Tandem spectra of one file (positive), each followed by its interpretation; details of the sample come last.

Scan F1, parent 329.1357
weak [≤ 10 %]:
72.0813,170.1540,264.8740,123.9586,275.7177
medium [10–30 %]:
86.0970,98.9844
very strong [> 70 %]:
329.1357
Low-mass fragments fit 86.0970 C5H12N+, 72.0813 C4H10N+. Commonly read as 86.0970 (leucine or isoleucine immonium), though other structures fit. tR 183 s.

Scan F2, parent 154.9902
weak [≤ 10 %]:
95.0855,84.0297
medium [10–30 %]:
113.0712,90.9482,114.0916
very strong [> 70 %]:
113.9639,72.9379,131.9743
Likely inorganic or metal-containing ion. Confidence 0.80. tR 181 s.

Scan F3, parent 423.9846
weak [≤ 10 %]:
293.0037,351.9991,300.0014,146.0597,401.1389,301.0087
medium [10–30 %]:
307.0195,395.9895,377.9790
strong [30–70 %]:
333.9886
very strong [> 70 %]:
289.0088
Neutral losses: CO to 395.9895, CH2O2 to 377.9790. Tentative formulas, best first: C17H15BrNO5S+ (score 0.14, explains 90%). tR 178 s.

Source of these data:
Mass spectrometer: Q Exactive Focus
Preparation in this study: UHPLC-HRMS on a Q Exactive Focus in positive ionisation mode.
Method: UHPLC-HRMS Q Exactive Focus positive mode
Run type: pooled QC
Data set: PA M1 PA14 dataset workshop material
